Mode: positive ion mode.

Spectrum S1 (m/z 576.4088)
57.0700;38 [C4H9+]
60.0808;5
87.0438;13 [C4H7O2+]
89.0594;100 [C4H9O2+]
107.0699;2
121.0643;22 [C8H9O+]
131.0700;4
133.0854;61 [C6H13O3+]
147.0800;9 [C10H11O+]
149.0955;3
158.9635;5
163.1109;2
165.0904;22 [C10H13O2+]
177.1115;12 [C8H17O4+]
191.1059;3
209.1163;6 [C12H17O3+]
233.1891;28 [C16H25O+]
259.2055;2
277.2153;37 [C18H29O2+]
278.2179;3
Call: Tentatively Anapoe-X-114, CC(C)(C)CC(C)(C)c1ccc(OCCOCCOCCOCCOCCOCCOCCOCCO)cc1 or a related isomer (C30H54O9, [M+NH4]+). It comes off at 16.3 min.
Chance of each structure for C30H54O9 [M+NH4]+: Anapoe-X-114, CC(C)(C)CC(C)(C)c1ccc(OCCOCCOCCOCCOCCOCCOCCOCCO)cc1 0.38; CCCCCCCCc1ccc(OCCOCCOCCOCCOCCOCCOCCOCCO)cc1 0.11; something else 0.51

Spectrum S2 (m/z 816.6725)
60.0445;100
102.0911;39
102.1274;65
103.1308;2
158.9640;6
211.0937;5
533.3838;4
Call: Small ions: 102.1274 C6H16N+, 102.0911 C5H12NO+, 60.0445 C2H6NO+. No confident formula. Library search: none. It comes off at 16.1 min.

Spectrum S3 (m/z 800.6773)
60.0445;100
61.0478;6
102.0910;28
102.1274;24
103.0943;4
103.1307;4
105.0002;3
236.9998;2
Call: Small ions: 102.1274 C6H16N+, 102.0910 C5H12NO+, 60.0445 C2H6NO+. No confident formula. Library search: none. It comes off at 16.7 min.

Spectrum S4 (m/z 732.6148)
57.0701;9 [C4H9+]
71.0854;12 [C5H11+]
73.0282;3
83.0853;2
85.1009;9 [C6H13+]
97.1008;4
99.1165;2
102.9845;17 [C3H3O2S+]
120.9950;100 [C3H5O3S+]
193.0160;19 [C6H9O5S+]
211.0261;2
Call: Best ion formula, uncertain: C42H86NO6S+. It comes off at 16.2 min.
Chance of each structure for C42H82O6S [M+NH4]+: octadecyl 3-(3-octadecoxy-3-oxopropyl)sulfonylpropanoate, CCCCCCCCCCCCCCCCCCOC(=O)CCS(=O)(=O)CCC(=O)OCCCCCCCCCCCCCCCCCC 0.24; something else 0.76

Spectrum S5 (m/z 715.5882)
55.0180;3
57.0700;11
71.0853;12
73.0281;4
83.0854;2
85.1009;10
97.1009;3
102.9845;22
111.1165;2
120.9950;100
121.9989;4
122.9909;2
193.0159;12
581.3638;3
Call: Small ions: 85.1009 C6H13+, 71.0853 C5H11+, 57.0700 C4H9+. Ranked ion formulas (unconfirmed): C42H83O6S+ (84% of fragment height). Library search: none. It comes off at 16.0 min.

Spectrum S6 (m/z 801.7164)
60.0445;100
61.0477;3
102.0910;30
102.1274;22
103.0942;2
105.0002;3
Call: Small ions: 102.1274 C6H16N+, 102.0910 C5H12NO+, 60.0445 C2H6NO+. No confident formula. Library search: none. It comes off at 16.7 min.

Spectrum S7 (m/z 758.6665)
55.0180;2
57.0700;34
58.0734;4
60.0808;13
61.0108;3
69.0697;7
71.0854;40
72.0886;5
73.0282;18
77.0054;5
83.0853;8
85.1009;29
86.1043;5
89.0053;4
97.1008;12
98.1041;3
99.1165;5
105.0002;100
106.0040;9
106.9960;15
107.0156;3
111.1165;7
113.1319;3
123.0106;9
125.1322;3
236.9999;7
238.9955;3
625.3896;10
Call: Small ions: 111.1165 C8H15+, 99.1165 C7H15+, 97.1008 C7H13+, 85.1009 C6H13+, 83.0853 C6H11+, 73.0282 C3H5O2+, 71.0854 C5H11+, 69.0697 C5H9+, 60.0808 C3H10N+, 57.0700 C4H9+. No confident formula. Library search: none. It comes off at 16.7 min.

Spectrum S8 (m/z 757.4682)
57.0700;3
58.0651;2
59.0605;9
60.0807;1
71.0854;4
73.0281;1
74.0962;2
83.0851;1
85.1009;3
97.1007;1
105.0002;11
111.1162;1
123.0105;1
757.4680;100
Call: Composition C38H70NaO13+; not identified further. This ion alone may not settle the call. It comes off at 16.7 min.

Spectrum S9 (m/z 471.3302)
57.0700;54 [C4H9+]
87.0441;5 [C4H7O2+]
89.0594;100
121.0644;60 [C8H9O+]
133.0855;47
147.0800;12 [C10H11O+]
149.0954;3
165.0904;31 [C10H13O2+]
177.1120;5
209.1171;6 [C12H17O3+]
232.7399;4
233.1889;26 [C16H25O+]
234.1933;2
277.2158;20 [C18H29O2+ loss of C8H18O5]
278.2187;3
Call: [M+H]+ of C26H46O7; best candidate, uncertain: CC(C)(C)CC(C)(C)c1ccc(OCCOCCOCCOCCOCCOCCO)cc1. Class: Benzene and substituted derivatives. It comes off at 16.6 min.
Chance of each structure for C26H46O7 [M+H]+: CC(C)(C)CC(C)(C)c1ccc(OCCOCCOCCOCCOCCOCCO)cc1 0.56; something else 0.44

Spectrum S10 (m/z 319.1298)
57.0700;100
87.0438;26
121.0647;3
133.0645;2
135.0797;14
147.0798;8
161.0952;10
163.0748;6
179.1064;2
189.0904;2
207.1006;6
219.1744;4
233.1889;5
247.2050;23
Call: Small ions: 161.0952 C11H13O+, 135.0797 C9H11O+, 87.0438 C4H7O2+, 57.0700 C4H9+. Ranked ion formulas (unconfirmed): C14H24O6P+ (78% of fragment height). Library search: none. It comes off at 16.3 min.

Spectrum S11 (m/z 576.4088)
57.0700;39 [C4H9+]
60.0809;5
87.0438;12 [C4H7O2+]
89.0594;100 [C4H9O2+]
121.0644;21 [C8H9O+]
131.0698;4
133.0855;57 [C6H13O3+]
147.0798;10 [C10H11O+]
149.0958;3
158.9639;3
165.0905;23 [C10H13O2+]
177.1119;12 [C8H17O4+]
191.1060;3
209.1165;6 [C12H17O3+]
233.1892;27 [C16H25O+]
234.1927;2
277.2152;36 [C18H29O2+]
278.2189;3
Call: Tentatively Anapoe-X-114, CC(C)(C)CC(C)(C)c1ccc(OCCOCCOCCOCCOCCOCCOCCOCCO)cc1 or a related isomer (C30H54O9, [M+NH4]+). It comes off at 16.6 min.
Chance of each structure for C30H54O9 [M+NH4]+: Anapoe-X-114, CC(C)(C)CC(C)(C)c1ccc(OCCOCCOCCOCCOCCOCCOCCOCCO)cc1 0.38; CCCCCCCCc1ccc(OCCOCCOCCOCCOCCOCCOCCOCCO)cc1 0.11; something else 0.51

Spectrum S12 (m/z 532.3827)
57.0700;45 [C4H9+]
58.0733;3
60.0808;2
87.0437;10 [C4H7O2+]
89.0594;100
90.0628;6
107.0700;2
121.0644;32 [C8H9O+]
122.0677;4
133.0855;63
134.0889;8
147.0799;11 [C10H11O+]
148.0835;3
149.0955;3
163.1112;3
165.0905;28 [C10H13O2+]
166.0938;5
177.1117;11
209.1167;9 [C12H17O3+]
210.1202;3
233.1893;25 [C16H25O+]
234.1930;7
277.2154;31 [C18H29O2+]
278.2187;12
Call: Likely CC(C)(C)CC(C)(C)c1ccc(OCCOCCOCCOCCOCCOCCOCCO)cc1 (C28H50O8, [M+NH4]+). It comes off at 16.1 min.
Chance of each structure for C28H50O8 [M+NH4]+: CC(C)(C)CC(C)(C)c1ccc(OCCOCCOCCOCCOCCOCCOCCO)cc1 0.78; something else 0.22

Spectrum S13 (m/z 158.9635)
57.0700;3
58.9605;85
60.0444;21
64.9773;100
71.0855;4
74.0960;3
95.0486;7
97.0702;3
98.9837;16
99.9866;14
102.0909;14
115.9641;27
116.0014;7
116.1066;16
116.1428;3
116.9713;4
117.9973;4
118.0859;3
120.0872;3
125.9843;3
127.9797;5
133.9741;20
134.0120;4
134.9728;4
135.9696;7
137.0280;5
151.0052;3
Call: No confident formula. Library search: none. It comes off at 16.7 min.

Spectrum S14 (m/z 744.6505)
55.0180;2
57.0700;31 [C4H9+]
60.0809;13
69.0697;7 [C5H9+]
71.0854;38 [C5H11+]
73.0282;16 [C3H5O2+]
77.0053;4
83.0852;9 [C6H11+]
85.1009;29 [C6H13+]
89.0053;4
97.1009;13 [C7H13+]
99.1166;6 [C7H15+]
105.0002;100 [C3H5O2S+]
106.0038;2
106.9960;11
107.0158;3
111.1165;6 [C8H15+]
113.1322;2
123.0106;10 [C3H7O3S+]
125.1321;3
233.7929;2
429.3023;2
Call: C44H90NO5S+; most likely C44H86O5S as [M+NH4]+. No structure assigned. It comes off at 16.6 min.

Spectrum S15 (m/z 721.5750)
60.0809;18
347.2909;5 [C21H40NaO2+]
397.2734;100 [C21H42NaO3S+]
398.2768;51
399.2733;5
495.2637;14
496.2659;2
551.3270;8
607.3913;2
721.5775;4 [C42H82NaO5S+ precursor]
Call: Best ion formula, uncertain: C42H82NaO5S+. This ion alone may not settle the call. It comes off at 16.6 min.

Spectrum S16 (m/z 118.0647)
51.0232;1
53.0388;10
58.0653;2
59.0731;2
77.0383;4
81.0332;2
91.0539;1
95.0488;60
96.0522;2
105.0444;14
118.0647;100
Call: Best ion formula, uncertain: C8H8N+. It comes off at 16.7 min.

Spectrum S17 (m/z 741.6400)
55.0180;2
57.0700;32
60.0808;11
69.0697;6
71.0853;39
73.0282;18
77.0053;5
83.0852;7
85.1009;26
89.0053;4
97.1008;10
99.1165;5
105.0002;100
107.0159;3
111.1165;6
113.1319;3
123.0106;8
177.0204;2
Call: Small ions: 111.1165 C8H15+, 99.1165 C7H15+, 97.1008 C7H13+, 85.1009 C6H13+, 83.0852 C6H11+, 73.0282 C3H5O2+, 71.0853 C5H11+, 69.0697 C5H9+, 60.0808 C3H10N+, 57.0700 C4H9+. No confident formula. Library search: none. It comes off at 16.1 min.

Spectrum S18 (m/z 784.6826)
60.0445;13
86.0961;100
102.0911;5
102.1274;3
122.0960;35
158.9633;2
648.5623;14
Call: Small ions: 122.0960 C8H12N+, 86.0961 C5H12N+, 60.0445 C2H6NO+. Often a marker: 86.0961 (leucine or isoleucine immonium); isomers are possible. No confident formula. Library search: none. It comes off at 16.1 min.

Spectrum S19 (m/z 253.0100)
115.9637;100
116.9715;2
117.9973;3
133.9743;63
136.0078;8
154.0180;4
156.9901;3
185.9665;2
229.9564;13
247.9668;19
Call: Reads as inorganic or metal-containing ion. It comes off at 16.5 min.

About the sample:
Source: Staphylococcus aureus
MS platform: Q Exactive Plus
Extract: trypsin digest in MeOH/H2O 1:1
Material: purified lipoprotein Lpl1 tryptic digest
Strain: SA113
Study: Staphylococcus aureus lipopeptides
